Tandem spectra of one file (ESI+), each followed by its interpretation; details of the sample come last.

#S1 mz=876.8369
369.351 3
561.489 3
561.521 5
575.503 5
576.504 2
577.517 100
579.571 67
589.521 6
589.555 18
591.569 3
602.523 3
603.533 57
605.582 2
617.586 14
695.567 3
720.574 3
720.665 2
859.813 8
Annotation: C56H110NO5+; most likely C56H106O5 as [M+NH4]+. No structure assigned. (p = 0.87). Eluted at 672 s.

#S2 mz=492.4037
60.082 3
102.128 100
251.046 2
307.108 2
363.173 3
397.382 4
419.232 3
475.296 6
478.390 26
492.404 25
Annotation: Ion formula probably C30H54NO4+. (p = 0.50). Eluted at 679 s.

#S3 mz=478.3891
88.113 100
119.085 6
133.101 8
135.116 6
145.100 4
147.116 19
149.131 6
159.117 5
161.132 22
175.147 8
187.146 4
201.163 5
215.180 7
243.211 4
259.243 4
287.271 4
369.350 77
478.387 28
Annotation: Ion formula probably C29H52NO4+. (p = 0.81). Eluted at 658 s.

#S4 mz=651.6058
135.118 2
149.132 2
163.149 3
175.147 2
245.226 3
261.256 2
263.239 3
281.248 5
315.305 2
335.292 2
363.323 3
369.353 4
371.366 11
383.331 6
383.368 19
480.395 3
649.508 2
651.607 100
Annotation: A weak lead: CE 18:1, C45H78O2, [M+H]+. (p = 0.58). Eluted at 657 s.

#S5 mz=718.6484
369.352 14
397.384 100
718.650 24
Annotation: [M+NH4]+ of C49H80O2; a weak lead is SE 29:1/20:4, CCC=CCC=CCC=CCC=CCCCCCCC(=O)OC1CCC2(C)C(=CCC3C2CCC2(C)C(C(C)CCC(CC)C(C)C)CCC32)C1 or something close to it. (p = 0.62). Eluted at 652 s.
Candidates for C49H80O2 [M+NH4]+, with the chance of each: SE 29:1/20:4, CCC=CCC=CCC=CCC=CCCCCCCC(=O)OC1CCC2(C)C(=CCC3C2CCC2(C)C(C(C)CCC(CC)C(C)C)CCC32)C1, p=0.62; CCCCCC=CC=CC=CC=CCCCCCCCC(=O)OC1CCC2(C)C(=CCC3C2CCC2(C)C(C(C)CCC(C)C(C)C)CCC32)C1, p=0.03; something else, p=0.35

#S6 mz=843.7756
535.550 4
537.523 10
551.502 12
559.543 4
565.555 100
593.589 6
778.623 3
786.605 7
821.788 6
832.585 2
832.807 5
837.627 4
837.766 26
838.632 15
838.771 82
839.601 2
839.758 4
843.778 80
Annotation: Ion formula probably C53H104NaO5+. This ion alone may not settle the call. Eluted at 677 s.

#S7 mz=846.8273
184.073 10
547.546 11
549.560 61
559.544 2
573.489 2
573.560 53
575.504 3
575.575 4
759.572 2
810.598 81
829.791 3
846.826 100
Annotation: Ion formula probably C55H108NO4+. (p = 0.54). Eluted at 680 s.
Candidates for C55H104O4 [M+NH4]+, with the chance of each: CCCCCC=CCC=CCCCCCCCC(=O)OCCCCCCCCCCCCCCCCCCCCCCCCCCCCCCCCCCCCC(=O)O, p=0.20; something else, p=0.80

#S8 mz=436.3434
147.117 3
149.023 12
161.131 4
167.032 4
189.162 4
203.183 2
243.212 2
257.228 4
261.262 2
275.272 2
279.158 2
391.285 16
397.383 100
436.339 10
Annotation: Mass differences fit C2H7N to 391.285. Composition C26H46NO4+; not identified further. This scan alone may not settle the call. Some main peaks are unassigned, so the spectrum may be mixed. Eluted at 679 s.

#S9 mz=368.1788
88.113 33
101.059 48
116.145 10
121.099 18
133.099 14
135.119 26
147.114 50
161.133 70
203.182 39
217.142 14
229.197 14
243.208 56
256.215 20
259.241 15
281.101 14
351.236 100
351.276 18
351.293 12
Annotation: Fragments with one fitting formula: 161.133 C12H17+. No formula scored well. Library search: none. Eluted at 661 s.

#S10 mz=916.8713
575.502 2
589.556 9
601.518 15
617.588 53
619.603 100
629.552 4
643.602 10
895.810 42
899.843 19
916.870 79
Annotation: Mass differences fit NH3 to 899.843. Ion formula probably C59H114NO5+. Eluted at 681 s.

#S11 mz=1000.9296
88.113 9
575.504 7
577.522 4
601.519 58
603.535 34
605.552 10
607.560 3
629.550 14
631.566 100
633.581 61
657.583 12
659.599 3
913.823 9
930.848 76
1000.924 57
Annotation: Ion formula probably C64H122NO6+. (p = 0.69). Eluted at 658 s.

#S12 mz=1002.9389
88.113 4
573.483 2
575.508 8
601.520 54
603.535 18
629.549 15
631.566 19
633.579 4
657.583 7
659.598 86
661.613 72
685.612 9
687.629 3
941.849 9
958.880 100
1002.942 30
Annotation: Ion formula probably C64H124NO6+. (p = 0.58). Eluted at 671 s.

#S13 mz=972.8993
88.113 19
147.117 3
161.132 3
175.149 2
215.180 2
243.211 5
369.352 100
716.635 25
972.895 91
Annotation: Ion formula probably C62H118NO6+. Eluted at 644 s.

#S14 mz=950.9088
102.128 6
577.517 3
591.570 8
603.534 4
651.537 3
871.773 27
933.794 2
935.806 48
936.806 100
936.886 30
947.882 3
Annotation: Ion formula probably C60H120NO6+. Eluted at 659 s.

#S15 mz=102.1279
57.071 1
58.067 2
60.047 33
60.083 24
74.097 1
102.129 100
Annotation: Ion formula probably C6H16N+. Eluted at 684 s.

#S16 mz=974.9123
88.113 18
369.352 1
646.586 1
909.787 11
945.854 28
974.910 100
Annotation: Ion formula probably C62H120NO6+. This scan alone may not settle the call. Eluted at 655 s.

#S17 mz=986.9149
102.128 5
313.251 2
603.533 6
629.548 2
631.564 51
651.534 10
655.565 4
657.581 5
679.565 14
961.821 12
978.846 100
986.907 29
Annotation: Composition C63H120NO6+; not identified further. This scan alone may not settle the call. Some main peaks are unassigned, so the spectrum may be mixed. Eluted at 645 s.

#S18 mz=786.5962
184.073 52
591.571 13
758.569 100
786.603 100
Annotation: Ion formula probably C44H85NO8P+. (p = 0.72). Eluted at 676 s.

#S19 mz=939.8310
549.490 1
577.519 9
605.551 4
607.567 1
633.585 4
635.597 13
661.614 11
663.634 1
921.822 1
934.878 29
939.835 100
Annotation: Composition C59H112NaO6+; not identified further. Class: Glycerolipids. This ion alone may not settle the call. (p = 0.94). Eluted at 683 s.

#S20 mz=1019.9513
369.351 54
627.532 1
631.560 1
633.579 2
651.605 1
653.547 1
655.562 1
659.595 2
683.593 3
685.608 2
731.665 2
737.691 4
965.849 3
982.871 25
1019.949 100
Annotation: Likely CC(C)CCCC(C)C1CCC2C3CC=C4CC(CCCCCCCCC=CCCCCCCCC(=O)OC5CCC6(C)C(=CCC7C6CCC6(C)C(C(C)CCCC(C)C)CCC76)C5)CCC4(C)C3CCC12C or a close isomer (C72H122O2, [M+H]+). (p = 0.70). Eluted at 663 s.
Candidates for C72H122O2 [M+H]+, with the chance of each: CC(C)CCCC(C)C1CCC2C3CC=C4CC(CCCCCCCCC=CCCCCCCCC(=O)OC5CCC6(C)C(=CCC7C6CCC6(C)C(C(C)CCCC(C)C)CCC76)C5)CCC4(C)C3CCC12C, p=0.70; something else, p=0.30

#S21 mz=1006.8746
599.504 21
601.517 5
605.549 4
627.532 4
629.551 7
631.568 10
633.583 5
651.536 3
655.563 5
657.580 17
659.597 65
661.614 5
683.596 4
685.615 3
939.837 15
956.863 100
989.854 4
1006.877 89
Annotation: Ion formula probably C65H116NO6+. This scan alone may not settle the call. (p = 0.86). Eluted at 660 s.

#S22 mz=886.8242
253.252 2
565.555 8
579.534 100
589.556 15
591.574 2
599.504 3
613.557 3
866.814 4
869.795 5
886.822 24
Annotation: Ion formula probably C57H108NO5+. Eluted at 657 s.

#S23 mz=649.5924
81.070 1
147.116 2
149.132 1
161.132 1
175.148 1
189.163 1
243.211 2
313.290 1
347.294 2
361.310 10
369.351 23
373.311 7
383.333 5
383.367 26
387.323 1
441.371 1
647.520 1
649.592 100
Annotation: Likely the lipid CE 18:2 (C45H76O2, [M+H]+). (p = 0.82). Eluted at 647 s.

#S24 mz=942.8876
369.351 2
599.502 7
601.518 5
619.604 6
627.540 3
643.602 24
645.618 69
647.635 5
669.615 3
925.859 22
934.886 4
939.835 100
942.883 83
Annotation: Mass differences fit NH3 to 925.859. Composition C61H116NO5+; not identified further. (p = 0.91). Eluted at 683 s.

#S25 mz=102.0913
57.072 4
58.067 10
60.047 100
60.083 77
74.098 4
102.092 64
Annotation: Ion formula probably C5H12NO+. Eluted at 656 s.

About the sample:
Sample origin: Mus musculus
Run details: time: 10 months; material: plasma; treatment: maternal control diet plus BPA
Project: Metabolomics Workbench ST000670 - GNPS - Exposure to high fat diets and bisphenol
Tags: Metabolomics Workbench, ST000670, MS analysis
